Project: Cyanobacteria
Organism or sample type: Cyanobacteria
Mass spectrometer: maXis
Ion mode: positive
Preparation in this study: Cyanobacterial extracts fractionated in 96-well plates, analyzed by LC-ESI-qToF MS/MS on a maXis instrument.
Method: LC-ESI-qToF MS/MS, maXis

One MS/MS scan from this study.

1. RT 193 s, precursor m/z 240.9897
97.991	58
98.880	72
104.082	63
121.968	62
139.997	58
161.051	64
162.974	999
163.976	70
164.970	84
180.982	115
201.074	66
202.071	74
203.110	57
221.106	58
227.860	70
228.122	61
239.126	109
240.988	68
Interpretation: Likely inorganic or metal-containing ion. A better scan would help confirm this.
